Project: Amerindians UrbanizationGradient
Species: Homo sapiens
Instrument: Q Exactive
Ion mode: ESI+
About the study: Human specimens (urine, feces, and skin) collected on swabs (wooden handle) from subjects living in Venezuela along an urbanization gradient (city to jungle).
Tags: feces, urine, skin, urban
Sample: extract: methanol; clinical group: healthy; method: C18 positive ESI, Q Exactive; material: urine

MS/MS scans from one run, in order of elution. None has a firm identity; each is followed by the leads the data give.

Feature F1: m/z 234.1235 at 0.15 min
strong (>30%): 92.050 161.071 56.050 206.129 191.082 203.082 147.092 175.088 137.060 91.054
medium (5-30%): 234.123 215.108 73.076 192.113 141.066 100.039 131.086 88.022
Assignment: Best ion formula, uncertain: C12H16N3O2+. Confidence 0.78.
Assigned peaks: 56.050 = C3H6N+; 73.076 = C3H9N2+; 91.054 = C7H7+; 92.050 = C6H6N+; 100.039 = C4H6NO2+; 131.086 = C10H11+; 137.060 = C8H9O2+ (C4H7N3 lost); 141.066 = C6H9N2O2+ (C6H7N lost); 147.092 = C9H11N2+ (C3H5NO2 lost); 161.071 = C9H9N2O+ (C3H7NO lost); 175.088 = C10H11N2O+ (C2H5NO lost); 191.082 = C10H11N2O2+ (C2H5N lost); 192.113 = C10H14N3O+ (C2H2O lost); 203.082 = C11H11N2O2+ (CH5N lost); 206.129 = C11H16N3O+ (CO lost); 234.123 = precursor

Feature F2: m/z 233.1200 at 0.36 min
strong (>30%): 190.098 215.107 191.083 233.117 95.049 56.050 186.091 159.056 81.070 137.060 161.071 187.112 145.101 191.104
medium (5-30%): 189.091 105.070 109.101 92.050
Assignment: By mass alone: 109.101 C8H13+, 81.070 C6H9+.

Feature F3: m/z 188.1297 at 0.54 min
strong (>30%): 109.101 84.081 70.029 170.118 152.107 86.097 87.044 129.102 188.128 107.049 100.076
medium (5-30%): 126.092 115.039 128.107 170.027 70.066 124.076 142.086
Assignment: By mass alone: 170.118 C9H16NO2+, 142.086 C7H12NO2+, 128.107 C7H14NO+, 126.092 C7H12NO+, 115.039 C5H7O3+, 109.101 C8H13+, 100.076 C5H10NO+, 87.044 C4H7O2+, 86.097 C5H12N+, 84.081 C5H10N+, 70.066 C4H8N+, 70.029 C3H4NO+.

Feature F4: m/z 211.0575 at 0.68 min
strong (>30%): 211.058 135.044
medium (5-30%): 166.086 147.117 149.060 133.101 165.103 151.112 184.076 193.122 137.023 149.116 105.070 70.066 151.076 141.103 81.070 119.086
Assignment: By mass alone: 81.070 C6H9+.

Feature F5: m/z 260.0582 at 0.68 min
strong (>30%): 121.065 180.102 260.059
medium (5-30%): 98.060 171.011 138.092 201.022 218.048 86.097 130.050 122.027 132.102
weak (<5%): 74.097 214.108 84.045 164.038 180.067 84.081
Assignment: Likely [4-(2-acetamidoethyl)phenyl] hydrogen sulfate, CC(=O)NCCc1ccc(OS(=O)(=O)O)cc1 (C10H13NO5S, [M+H]+). Likely class: Organic sulfuric acids and derivatives. Confidence 0.71.
Ranked candidates for C10H13NO5S [M+H]+: [4-(2-acetamidoethyl)phenyl] hydrogen sulfate, CC(=O)NCCc1ccc(OS(=O)(=O)O)cc1, p=71%; none of these, p=29%
Assigned peaks: 84.045 = C4H6NO+; 84.081 = C5H10N+; 98.060 = C5H8NO+; 121.065 = C8H9O+; 122.027 = C3H8NO2S+; 130.050 = C5H8NO3+; 138.092 = C8H12NO+; 164.038 = C5H10NO3S+ (C5H4O2 lost); 171.011 = C7H7O3S+ (C3H7NO2 lost); 180.067 = C9H10NO3+ (CH4O2S lost); 180.102 = C10H14NO2+ (SO3 lost); 201.022 = C8H9O4S+ (C2H5NO lost); 218.048 = C8H12NO4S+ (C2H2O lost); 260.059 = precursor

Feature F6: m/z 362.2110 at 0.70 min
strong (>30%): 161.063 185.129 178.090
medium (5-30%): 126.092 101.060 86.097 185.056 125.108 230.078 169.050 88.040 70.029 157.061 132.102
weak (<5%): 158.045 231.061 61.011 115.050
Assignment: By mass alone: 157.061 C6H9N2O3+, 132.102 C6H14NO2+, 126.092 C7H12NO+, 125.108 C7H13N2+, 101.060 C5H9O2+, 88.040 C3H6NO2+, 86.097 C5H12N+, 70.029 C3H4NO+. Candidate ion formulas, none certain: C16H32N3O4S+ (score 0.45, explains 93%).

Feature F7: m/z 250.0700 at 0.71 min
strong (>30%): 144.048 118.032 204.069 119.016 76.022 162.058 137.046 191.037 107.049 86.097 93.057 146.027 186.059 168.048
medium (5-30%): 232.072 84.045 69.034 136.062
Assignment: By mass alone: 137.046 C5H5N4O+, 136.062 C5H6N5+, 107.049 C7H7O+, 84.045 C4H6NO+, 69.034 C4H5O+.

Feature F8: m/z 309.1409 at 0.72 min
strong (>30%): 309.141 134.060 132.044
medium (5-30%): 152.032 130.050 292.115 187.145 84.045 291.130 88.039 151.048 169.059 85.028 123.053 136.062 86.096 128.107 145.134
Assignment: Mass differences fit NH3 to 292.115, H2O to 291.130. By mass alone: 130.050 C5H8NO3+, 88.039 C3H6NO2+, 86.096 C5H12N+, 85.028 C4H5O2+, 84.045 C4H6NO+.

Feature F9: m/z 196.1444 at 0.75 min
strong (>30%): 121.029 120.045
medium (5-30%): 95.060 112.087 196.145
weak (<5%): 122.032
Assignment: Composition C10H18N3O+; not identified further. A better scan would help confirm this. Some main peaks are unassigned, so the spectrum may be mixed.

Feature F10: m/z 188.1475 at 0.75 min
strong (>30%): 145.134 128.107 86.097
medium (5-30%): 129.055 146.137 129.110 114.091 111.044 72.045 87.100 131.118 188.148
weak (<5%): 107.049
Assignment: N-(5-acetamidopentyl)acetamide, CC(=O)NCCCCCNC(C)=O; C9H18N2O2, [M+H]+. No standard was run. Likely class: Carboxylic acids and derivatives. What was isolated is the M+1 isotope of that ion. Confidence 0.93.

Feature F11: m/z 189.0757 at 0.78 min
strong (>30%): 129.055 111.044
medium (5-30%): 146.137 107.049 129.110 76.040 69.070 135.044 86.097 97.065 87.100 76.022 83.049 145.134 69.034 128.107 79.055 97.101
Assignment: Mass differences fit 3 H2O to 135.044, C2H4O2 to 129.055. By mass alone: 129.055 C6H9O3+, 111.044 C6H7O2+, 97.065 C6H9O+, 83.049 C5H7O+, 79.055 C6H7+, 69.070 C5H9+, 69.034 C4H5O+.

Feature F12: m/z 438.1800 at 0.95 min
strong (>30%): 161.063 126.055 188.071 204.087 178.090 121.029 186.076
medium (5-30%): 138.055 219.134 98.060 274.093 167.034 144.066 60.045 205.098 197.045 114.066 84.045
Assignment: By mass alone: 144.066 C6H10NO3+, 138.055 C7H8NO2+, 126.055 C6H8NO2+, 114.066 C4H8N3O+, 98.060 C5H8NO+, 84.045 C4H6NO+, 60.045 C2H6NO+.

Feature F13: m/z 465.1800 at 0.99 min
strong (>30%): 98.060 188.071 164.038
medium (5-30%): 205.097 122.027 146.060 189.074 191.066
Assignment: By mass alone: 98.060 C5H8NO+. Candidate ion formulas, none certain: C21H29N4O6S+ (score 0.13, explains 95%).

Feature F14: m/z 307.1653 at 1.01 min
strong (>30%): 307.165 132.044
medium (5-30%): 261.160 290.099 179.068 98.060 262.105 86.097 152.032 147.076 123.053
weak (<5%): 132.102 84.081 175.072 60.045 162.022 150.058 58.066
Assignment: Best ion formula, uncertain: C16H23N2O4+. Confidence 0.76.
Assigned peaks: 58.066 = C3H8N+; 60.045 = C2H6NO+; 84.081 = C5H10N+; 86.097 = C5H12N+; 98.060 = C5H8NO+; 132.044 = C8H6NO+; 132.102 = C6H14NO2+; 147.076 = C5H11N2O3+; 175.072 = C6H11N2O4+; 261.160 = C15H21N2O2+ (CH2O2 lost); 307.165 = precursor

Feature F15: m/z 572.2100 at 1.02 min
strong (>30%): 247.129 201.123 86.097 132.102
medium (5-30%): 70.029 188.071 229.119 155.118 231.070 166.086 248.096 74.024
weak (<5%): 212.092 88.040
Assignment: By mass alone: 155.118 C8H15N2O+, 132.102 C6H14NO2+, 86.097 C5H12N+, 74.024 C2H4NO2+, 70.029 C3H4NO+. Candidate ion formulas, none certain: C25H38N3O8S2+ (score 0.19, explains 100%).

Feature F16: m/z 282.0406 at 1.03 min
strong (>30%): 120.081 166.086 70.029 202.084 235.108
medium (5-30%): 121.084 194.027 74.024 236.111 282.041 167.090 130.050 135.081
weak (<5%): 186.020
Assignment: Tentatively [4-(2-acetamidoethyl)phenyl] hydrogen sulfate, CC(=O)NCCc1ccc(OS(=O)(=O)O)cc1 (C10H13NO5S, [M+Na]+). Another ion of the same compound would help confirm this. Confidence 0.60.
Assigned peaks: 70.029 = C3H4NO+; 74.024 = C2H4NO2+; 120.081 = C8H10N+; 130.050 = C5H8NO3+; 135.081 = C9H11O+; 166.086 = C9H12NO2+; 186.020 = C5H9NNaO3S+ (C5H4O2 lost); 194.027 = C9H8NO2S+ (CH5NaO3 lost); 202.084 = C10H13NNaO2+ (SO3 lost); 282.041 = precursor

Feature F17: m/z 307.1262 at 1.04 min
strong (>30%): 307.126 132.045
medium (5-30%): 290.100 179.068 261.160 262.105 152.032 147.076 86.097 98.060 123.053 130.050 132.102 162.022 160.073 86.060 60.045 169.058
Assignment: Best ion formula, uncertain: C13H20N2NaO5+. A better scan would help confirm this. Confidence 0.70.
Assigned peaks: 60.045 = C2H6NO+; 86.060 = C4H8NO+; 86.097 = C5H12N+; 98.060 = C5H8NO+; 123.053 = C4H8N2NaO+; 130.050 = C5H8NO3+; 132.045 = C8H6NO+; 132.102 = C6H14NO2+; 147.076 = C5H11N2O3+; 152.032 = C5H7NNaO3+; 160.073 = C8H11NNaO+; 169.058 = C5H10N2NaO3+; 179.068 = C8H12NaO3+; 262.105 = C12H17NNaO4+ (CH3NO lost); 290.100 = C13H17NNaO5+ (NH3 lost); 307.126 = precursor

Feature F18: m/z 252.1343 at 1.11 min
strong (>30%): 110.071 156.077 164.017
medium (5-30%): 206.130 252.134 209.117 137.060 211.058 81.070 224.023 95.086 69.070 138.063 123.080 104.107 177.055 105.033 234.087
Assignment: Mass differences fit CH2O2 to 206.130. By mass alone: 156.077 C6H10N3O2+, 123.080 C8H11O+, 110.071 C5H8N3+, 104.107 C5H14NO+, 95.086 C7H11+, 81.070 C6H9+, 69.070 C5H9+.

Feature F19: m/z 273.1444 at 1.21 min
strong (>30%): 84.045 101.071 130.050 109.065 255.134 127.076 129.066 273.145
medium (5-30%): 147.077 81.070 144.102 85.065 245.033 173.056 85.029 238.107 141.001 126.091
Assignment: C12H21N2O5+; most likely C12H20N2O5 as [M+H]+. No structure assigned. Likely class: Carboxylic acids and derivatives. Confidence 0.83.
Assigned peaks: 81.070 = C6H9+; 84.045 = C4H6NO+; 85.029 = C4H5O2+; 85.065 = C5H9O+; 101.071 = C4H9N2O+; 109.065 = C7H9O+; 126.091 = C7H12NO+; 127.076 = C7H11O2+; 129.066 = C5H9N2O2+; 130.050 = C5H8NO3+; 144.102 = C7H14NO2+; 147.077 = C5H11N2O3+; 173.056 = C6H9N2O4+; 238.107 = C12H16NO4+ (H2O + NH3 lost); 255.134 = C12H19N2O4+ (H2O lost); 273.145 = precursor

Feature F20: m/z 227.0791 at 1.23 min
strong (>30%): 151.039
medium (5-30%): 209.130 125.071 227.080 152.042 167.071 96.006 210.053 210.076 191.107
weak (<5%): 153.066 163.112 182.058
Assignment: Likely Tryptophan, NC(Cc1c[nH]c2ccccc12)C(=O)O or a close isomer (C11H12N2O2, [M+Na]+). Confidence 0.73.
Ranked candidates for C11H12N2O2 [M+Na]+: Tryptophan, NC(Cc1c[nH]c2ccccc12)C(=O)O, p=44%; none of these, p=56%
Assigned peaks: 96.006 = C2H3NNaO2+; 125.071 = C6H9N2O+; 151.039 = C9H6NNa+•; 153.066 = C7H9N2O2+ (C4H3Na lost); 182.058 = C10H9NNaO+ (CH3NO lost); 210.053 = C11H9NNaO2+ (NH3 lost); 227.080 = precursor

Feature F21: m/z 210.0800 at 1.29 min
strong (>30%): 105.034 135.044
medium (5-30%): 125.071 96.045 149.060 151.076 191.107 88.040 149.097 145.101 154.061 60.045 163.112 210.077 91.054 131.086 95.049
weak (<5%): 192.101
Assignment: By mass alone: 149.097 C10H13O+, 145.101 C11H13+, 131.086 C10H11+, 91.054 C7H7+, 88.040 C3H6NO2+, 60.045 C2H6NO+.

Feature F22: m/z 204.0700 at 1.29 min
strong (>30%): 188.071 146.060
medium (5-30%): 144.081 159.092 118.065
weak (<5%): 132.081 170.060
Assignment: Reads as calcium adduct ion (CaC10H14NO+). Confidence 0.51.

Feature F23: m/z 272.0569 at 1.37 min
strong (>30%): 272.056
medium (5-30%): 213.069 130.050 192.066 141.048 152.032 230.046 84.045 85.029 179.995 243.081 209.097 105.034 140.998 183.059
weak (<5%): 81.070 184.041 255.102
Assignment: C9H15NNaO5S+; most likely C9H15NO5S as [M+Na]+. No structure assigned. Likely class: Carboxylic acids and derivatives. Another ion of the same compound would help confirm this. Confidence 0.93.
Assigned peaks: 81.070 = C6H9+; 84.045 = C4H6NO+; 85.029 = C4H5O2+; 105.034 = C7H5O+; 130.050 = C5H8NO3+; 140.998 = C4H6NaO2S+; 152.032 = C5H7NNaO3+; 184.041 = C6H11NNaO2S+ (C3H4O3 lost); 230.046 = C7H13NNaO4S+ (C2H2O lost); 272.056 = precursor

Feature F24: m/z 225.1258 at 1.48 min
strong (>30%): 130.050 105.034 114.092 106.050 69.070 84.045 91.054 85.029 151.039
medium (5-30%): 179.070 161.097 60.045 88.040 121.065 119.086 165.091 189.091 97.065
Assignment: By mass alone: 121.065 C8H9O+, 119.086 C9H11+, 106.050 C3H8NO3+, 97.065 C6H9O+, 91.054 C7H7+, 69.070 C5H9+, 60.045 C2H6NO+.

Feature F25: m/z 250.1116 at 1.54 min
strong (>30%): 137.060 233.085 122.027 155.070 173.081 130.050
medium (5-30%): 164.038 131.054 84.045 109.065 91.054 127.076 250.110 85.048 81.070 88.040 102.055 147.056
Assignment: C10H20NO4S+; most likely C10H19NO4S as [M+H]+. No structure assigned. Likely class: Carboxylic acids and derivatives. A better scan would help confirm this. Confidence 0.84.
Ranked candidates for C10H19NO4S [M+H]+: N-acetylfelinine*, CC(=O)NC(CSC(C)(C)CCO)C(=O)O, p=21%; none of these, p=79%
Assigned peaks: 81.070 = C6H9+; 84.045 = C4H6NO+; 88.040 = C3H6NO2+; 91.054 = C7H7+; 102.055 = C4H8NO2+; 109.065 = C7H9O+; 122.027 = C3H8NO2S+; 127.076 = C7H11O2+; 130.050 = C5H8NO3+; 131.054 = C6H11OS+; 137.060 = C8H9O2+; 155.070 = C8H11O3+ (C2H9NOS lost); 164.038 = C5H10NO3S+ (C5H10O lost); 173.081 = C8H13O4+ (C2H7NS lost); 233.085 = C10H17O4S+ (NH3 lost); 250.110 = precursor
